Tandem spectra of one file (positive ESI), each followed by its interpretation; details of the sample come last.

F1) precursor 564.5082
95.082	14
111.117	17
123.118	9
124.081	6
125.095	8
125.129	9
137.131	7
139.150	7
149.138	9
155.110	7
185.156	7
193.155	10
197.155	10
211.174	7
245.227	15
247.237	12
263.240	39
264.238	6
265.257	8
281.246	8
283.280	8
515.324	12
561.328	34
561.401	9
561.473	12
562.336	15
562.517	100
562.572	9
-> Low-mass fragments fit 139.150 C10H19+, 123.118 C9H15+, 111.117 C8H15+. Eluted at 10.1 min.

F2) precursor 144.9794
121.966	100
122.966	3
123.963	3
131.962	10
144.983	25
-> Reads as inorganic or metal-containing ion. A better scan would help confirm this. Eluted at 10.2 min.

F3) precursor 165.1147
82.062	3
83.062	12
84.045	3
94.057	3
107.058	4
119.093	3
124.088	100	C6H10N3+ (C2H3N lost)
125.073	10
146.957	4
148.070	4
148.089	12
149.072	6
165.111	41
-> Ion formula C8H13N4+; adduct and structure open. A better scan would help confirm this. Eluted at 10.1 min.

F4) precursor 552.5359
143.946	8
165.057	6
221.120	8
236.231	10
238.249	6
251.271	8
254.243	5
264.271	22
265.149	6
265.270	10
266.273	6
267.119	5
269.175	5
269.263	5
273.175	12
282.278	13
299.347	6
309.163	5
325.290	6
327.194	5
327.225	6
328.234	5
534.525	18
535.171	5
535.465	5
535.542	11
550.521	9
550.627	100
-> Ion formula probably C35H70NO3+. Some main peaks are unassigned, so the spectrum may be mixed. Eluted at 10.1 min.

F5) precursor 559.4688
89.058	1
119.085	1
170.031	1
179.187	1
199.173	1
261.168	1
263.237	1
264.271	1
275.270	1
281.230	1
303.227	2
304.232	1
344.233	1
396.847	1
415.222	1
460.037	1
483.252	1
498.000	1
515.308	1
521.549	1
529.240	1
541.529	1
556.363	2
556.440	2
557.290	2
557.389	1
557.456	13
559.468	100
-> Ion formula probably C36H63O4+. A better scan would help confirm this. Eluted at 10.2 min.

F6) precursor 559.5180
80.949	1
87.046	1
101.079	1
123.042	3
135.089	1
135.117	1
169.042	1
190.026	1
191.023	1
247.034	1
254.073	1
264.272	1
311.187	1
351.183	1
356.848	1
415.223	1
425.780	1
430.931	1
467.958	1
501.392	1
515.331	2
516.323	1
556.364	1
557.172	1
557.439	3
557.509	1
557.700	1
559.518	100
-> Ion formula probably C34H68N2NaO2+. Another ion of the same compound would help confirm this. Eluted at 10.3 min.

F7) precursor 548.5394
87.040	10
90.974	15
132.986	10
175.155	13
177.086	9
209.075	12
232.077	10
236.236	36	C16H30N+
252.272	10
254.248	17	C16H32NO+
264.270	100	C18H34N+
265.279	17
282.280	52	C18H36NO+
298.351	13
326.881	12
336.997	10
345.239	12
347.249	12
443.356	10
529.402	11
530.532	12	C36H68NO+ (H2O lost)
531.533	22
537.092	14
545.352	10
545.539	13
546.365	10
546.460	15
548.536	72	C36H70NO2+ precursor
-> Ion formula probably C36H70NO2+. Class: Sphingolipids. Eluted at 10.5 min.

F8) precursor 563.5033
83.085	15	C6H11+
97.100	35	C7H13+
109.102	14	C8H13+
111.118	22	C8H15+
121.100	17	C9H13+
123.117	13	C9H15+
125.099	14
125.131	16
139.149	14	C10H19+
147.120	21
161.131	18
165.129	13	C11H17O+
175.149	14	C13H19+
179.146	14
183.137	13	C11H19O2+
193.159	25	C13H21O+
199.168	15
245.228	30	C18H29+
247.240	15
263.236	100	C18H31O+
264.238	17
265.250	18
281.248	20	C18H33O2+
283.262	18	C18H35O2+
546.504	15
560.376	16
560.478	39
561.324	67
-> Ion formula probably C36H67O4+. Eluted at 10.1 min.

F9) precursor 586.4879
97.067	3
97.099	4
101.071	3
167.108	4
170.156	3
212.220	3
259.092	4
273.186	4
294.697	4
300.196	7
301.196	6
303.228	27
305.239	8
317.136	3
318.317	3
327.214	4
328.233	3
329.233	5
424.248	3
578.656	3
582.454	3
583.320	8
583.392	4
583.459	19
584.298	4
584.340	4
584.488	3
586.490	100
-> Low-mass fragments fit 170.156 C10H20NO+, 101.071 C4H9N2O+. Eluted at 10.0 min.

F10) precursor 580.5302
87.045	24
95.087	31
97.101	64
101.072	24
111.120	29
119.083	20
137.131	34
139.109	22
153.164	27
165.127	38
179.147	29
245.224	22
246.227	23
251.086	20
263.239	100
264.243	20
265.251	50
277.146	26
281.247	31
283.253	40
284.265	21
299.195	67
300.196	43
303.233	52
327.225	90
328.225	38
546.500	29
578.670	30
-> Ion formula probably C36H70NO4+. A better scan would help confirm this. Eluted at 10.1 min.

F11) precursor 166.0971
83.060	5	C4H7N2+ (C4H5NO lost)
84.044	8	C4H6NO+ (C4H6N2 lost)
85.039	2
107.059	3
122.067	3
123.089	3
124.086	100	C6H10N3+ (C2H2O lost)
125.073	12
148.091	3
166.098	99	C8H12N3O+ precursor
-> Ion C8H12N3O+, likely [M+H]+ of C8H11N3O; structure open. Eluted at 10.5 min.
Candidates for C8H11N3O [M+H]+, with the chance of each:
- CC(=O)Nc1ccc(C)c(N)n1 (in silico) (8%)
- CC(=O)Nc1cc(C)cc(N)n1 (in silico) (4%)
- CC(=O)Nc1nc(N)ccc1C (in silico) (3%)
- not listed (85%)

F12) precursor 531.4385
90.980	1	C3NaO2+
226.949	1
331.262	4	C20H36NaO2+
332.265	1
529.382	1
531.439	100	C32H60NaO4+ precursor
-> Ion formula probably C32H60NaO4+. Another ion of the same compound would help confirm this. Eluted at 10.1 min.

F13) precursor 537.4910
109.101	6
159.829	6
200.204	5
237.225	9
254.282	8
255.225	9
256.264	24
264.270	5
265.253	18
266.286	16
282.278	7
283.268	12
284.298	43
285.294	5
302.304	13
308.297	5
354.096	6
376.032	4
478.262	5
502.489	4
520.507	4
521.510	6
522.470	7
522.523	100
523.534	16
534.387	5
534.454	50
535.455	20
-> Ion formula probably C34H65O4+. A better scan would help confirm this. Some main peaks are unassigned, so the spectrum may be mixed. Eluted at 10.0 min.

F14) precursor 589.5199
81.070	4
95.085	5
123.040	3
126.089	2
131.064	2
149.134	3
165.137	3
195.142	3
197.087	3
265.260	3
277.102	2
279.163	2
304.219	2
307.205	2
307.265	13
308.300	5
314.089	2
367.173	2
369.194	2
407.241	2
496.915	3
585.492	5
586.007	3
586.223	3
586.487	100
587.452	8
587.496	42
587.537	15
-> Ion formula probably C38H69O4+. A better scan would help confirm this. Some main peaks are unassigned, so the spectrum may be mixed. Eluted at 10.2 min.

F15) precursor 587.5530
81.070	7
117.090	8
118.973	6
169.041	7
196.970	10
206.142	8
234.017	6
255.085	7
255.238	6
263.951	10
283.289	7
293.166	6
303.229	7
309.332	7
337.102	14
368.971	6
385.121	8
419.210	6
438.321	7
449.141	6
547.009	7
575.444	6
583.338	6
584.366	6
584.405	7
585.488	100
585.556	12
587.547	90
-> Ion formula probably C36H72N2NaO2+. Another ion of the same compound would help confirm this. Eluted at 10.3 min.

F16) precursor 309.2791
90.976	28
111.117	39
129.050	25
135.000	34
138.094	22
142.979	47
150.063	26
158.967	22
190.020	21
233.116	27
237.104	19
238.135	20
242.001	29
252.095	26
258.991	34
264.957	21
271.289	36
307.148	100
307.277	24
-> Ion formula C20H37O2+; adduct and structure open. A better scan would help confirm this. Eluted at 10.1 min.

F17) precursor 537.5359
281.294	14	C18H37N2+
282.280	100	C18H36NO+
283.283	17
299.309	20	C18H39N2O+
300.308	8
310.312	5	C20H40NO+
537.536	73	C34H69N2O2+ precursor
-> Tentatively N-[2-(hexadecanoylamino)ethyl]hexadecanamide, CCCCCCCCCCCCCCCC(=O)NCCNC(=O)CCCCCCCCCCCCCCC or a related isomer (C34H68N2O2, [M+H]+). Class: Fatty Acyls. Eluted at 10.4 min.
Candidates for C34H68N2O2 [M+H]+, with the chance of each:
- N-[2-(hexadecanoylamino)ethyl]hexadecanamide, CCCCCCCCCCCCCCCC(=O)NCCNC(=O)CCCCCCCCCCCCCCC (68%)
- not listed (32%)

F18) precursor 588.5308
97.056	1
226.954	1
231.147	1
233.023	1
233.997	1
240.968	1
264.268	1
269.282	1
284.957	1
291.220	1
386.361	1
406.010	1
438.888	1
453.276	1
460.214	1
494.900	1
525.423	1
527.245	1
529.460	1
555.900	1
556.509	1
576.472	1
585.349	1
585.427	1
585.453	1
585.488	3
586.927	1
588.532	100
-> Ion formula probably C38H70NO3+. A better scan would help confirm this. Eluted at 10.5 min.

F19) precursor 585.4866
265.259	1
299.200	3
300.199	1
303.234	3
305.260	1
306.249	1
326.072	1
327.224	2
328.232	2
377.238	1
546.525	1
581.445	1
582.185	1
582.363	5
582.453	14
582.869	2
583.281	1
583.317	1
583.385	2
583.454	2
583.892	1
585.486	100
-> Ion formula probably C36H66NaO4+. Another ion of the same compound would help confirm this. Eluted at 10.0 min.

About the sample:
Species: Homo sapiens
Instrument: impact
Material: feces
Extract: ethanol-water (9:1)
Time: day 2
Method: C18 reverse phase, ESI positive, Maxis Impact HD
Clinical group: healthy
Project: Malawi Legume Study
Keywords: Stool, metabolomics
MassIVE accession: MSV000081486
